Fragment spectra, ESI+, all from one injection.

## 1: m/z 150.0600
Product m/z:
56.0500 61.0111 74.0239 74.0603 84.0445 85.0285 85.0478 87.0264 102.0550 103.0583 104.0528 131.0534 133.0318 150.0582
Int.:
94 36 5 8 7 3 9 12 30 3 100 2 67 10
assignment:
[C3H6N+ (C2H6O2S lost)] [C2H5S+ (C3H7NO2 lost)] [C2H4NO2+ (C3H8S lost)] [C3H8NO+ (C2H4OS lost)] [C4H6NO+ (CH6OS lost)] - - [C4H7S+ (CH5NO2 lost)] [C4H8NO2+ (CH4S lost)] - [C4H10NS+ (CH2O2 lost)] - [C5H9O2S+ (NH3 lost)] [precursor]
Interpretation: C5H12NO2S+; most likely C5H11NO2S as [M+H]+. No structure assigned. Class: Carboxylic acids and derivatives. Retention time: 0.3 min.
Ranked candidates for C5H11NO2S [M+H]+: 0.15 Methionine, CSCCC(N)C(=O)O; 0.85 none of these

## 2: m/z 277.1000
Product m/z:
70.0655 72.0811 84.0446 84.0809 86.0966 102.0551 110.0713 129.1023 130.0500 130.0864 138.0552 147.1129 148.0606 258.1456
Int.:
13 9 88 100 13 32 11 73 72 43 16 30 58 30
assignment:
[C4H8N+] [C4H10N+] [C4H6NO+] [C5H10N+] [C5H12N+] [C4H8NO2+] - [C6H13N2O+] [C5H8NO3+] [C6H12NO2+] [C7H8NO2+] [C6H15N2O2+] [C5H10NO4+] -
Interpretation: C10H17N2O7+; most likely C10H16N2O7 as [M+H]+. No structure assigned. Retention time: 0.3 min.

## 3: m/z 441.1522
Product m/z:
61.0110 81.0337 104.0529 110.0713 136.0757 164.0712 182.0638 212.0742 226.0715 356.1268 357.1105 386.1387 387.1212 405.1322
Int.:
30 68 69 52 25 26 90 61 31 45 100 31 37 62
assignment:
[C2H5S+] [C5H5O+] [C4H10NS+] - [C8H10NO+] [C9H10NO2+] [C9H12NOS+] [C10H14NO2S+] [C10H12NO5+] - [C15H21N2O6S+ (CH8O4 lost)] - [C16H23N2O7S+ (3 H2O lost)] [C16H25N2O8S+ (2 H2O lost)]
Interpretation: C16H29N2O10S+; most likely C16H28N2O10S as [M+H]+. No structure assigned. Retention time: 0.4 min.
Ranked candidates for C16H28N2O10S [M+H]+: 0.19 CSCCC(NCC(=O)C(O)C(O)C(O)CO)C(=O)NC(CCC(=O)O)C(=O)O (in silico); 0.81 none of these

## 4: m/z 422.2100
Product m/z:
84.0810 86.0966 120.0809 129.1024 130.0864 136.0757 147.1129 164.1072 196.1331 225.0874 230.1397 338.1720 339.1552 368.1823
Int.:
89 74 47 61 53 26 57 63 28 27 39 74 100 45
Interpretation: Small ions: 164.1072 C10H14NO+, 147.1129 C6H15N2O2+, 136.0757 C8H10NO+, 130.0864 C6H12NO2+, 129.1024 C6H13N2O+, 120.0809 C8H10N+, 86.0966 C5H12N+, 84.0810 C5H10N+. Commonly read as 136.0757 (tyrosine immonium), 120.0809 (phenylalanine immonium), 86.0966 (leucine or isoleucine immonium), though other structures fit. No confident formula. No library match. Retention time: 0.4 min.

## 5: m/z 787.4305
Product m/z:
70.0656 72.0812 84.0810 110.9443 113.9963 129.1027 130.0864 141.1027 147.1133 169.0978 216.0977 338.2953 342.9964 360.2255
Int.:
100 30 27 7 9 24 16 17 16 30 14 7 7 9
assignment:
[C4H8N+] [C4H10N+] [C5H10N+] - - [C6H13N2O+] [C6H12NO2+] [C7H13N2O+] [C6H15N2O2+] [C8H13N2O2+] [C8H14N3O4+] - - -
Interpretation: Best ion formula, uncertain: C33H59N10O12+. Retention time: 0.4 min.

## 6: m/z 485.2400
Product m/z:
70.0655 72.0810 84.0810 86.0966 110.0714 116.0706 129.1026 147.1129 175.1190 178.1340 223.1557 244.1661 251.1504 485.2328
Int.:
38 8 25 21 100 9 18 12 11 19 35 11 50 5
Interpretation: Small ions: 147.1129 C6H15N2O2+, 129.1026 C6H13N2O+, 116.0706 C5H10NO2+, 110.0714 C5H8N3+, 86.0966 C5H12N+, 84.0810 C5H10N+, 72.0810 C4H10N+, 70.0655 C4H8N+. Commonly read as 110.0714 (histidine immonium), 86.0966 (leucine or isoleucine immonium), 84.0810 (lysine or pipecolate immonium), though other structures fit. Formula candidates: C25H33N4O6+ (score 0.35, explains 94%). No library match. Retention time: 0.4 min.

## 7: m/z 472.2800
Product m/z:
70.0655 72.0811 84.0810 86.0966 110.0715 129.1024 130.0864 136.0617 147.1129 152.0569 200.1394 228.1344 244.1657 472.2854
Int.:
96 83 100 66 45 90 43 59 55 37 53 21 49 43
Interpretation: Small ions: 147.1129 C6H15N2O2+, 136.0617 C5H6N5+, 130.0864 C6H12NO2+, 129.1024 C6H13N2O+, 110.0715 C5H8N3+, 86.0966 C5H12N+, 84.0810 C5H10N+, 72.0811 C4H10N+, 70.0655 C4H8N+. Commonly read as 136.0617 (protonated adenine), 110.0715 (histidine immonium), 86.0966 (leucine or isoleucine immonium), though other structures fit. No confident formula. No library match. Retention time: 0.4 min.

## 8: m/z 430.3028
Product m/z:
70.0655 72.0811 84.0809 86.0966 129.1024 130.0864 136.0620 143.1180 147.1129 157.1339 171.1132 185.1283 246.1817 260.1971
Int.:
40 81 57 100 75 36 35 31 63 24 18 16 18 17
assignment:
[C4H8N+] [C4H10N+] [C5H10N+] [C5H12N+] [C6H13N2O+] [C6H12NO2+] [C5H6N5+] [C7H15N2O+] [C6H15N2O2+] [C8H17N2O+] [C8H15N2O2+] [C9H17N2O2+] [C11H24N3O3+] [C12H26N3O3+]
Interpretation: [M+H]+ of C20H39N5O5; a weak lead is CCC(C)C(N)C(=O)NC(C(=O)NC(C)C(=O)NC(CCCCN)C(=O)O)C(C)C or something close to it. Class: Polypeptides. Retention time: 0.5 min.

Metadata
Organism or sample type: Mus musculus
Mass spectrometer: Q Exactive
Run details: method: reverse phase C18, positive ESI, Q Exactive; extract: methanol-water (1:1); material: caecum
Data set: ABX 3D Mouse Plates 1-16
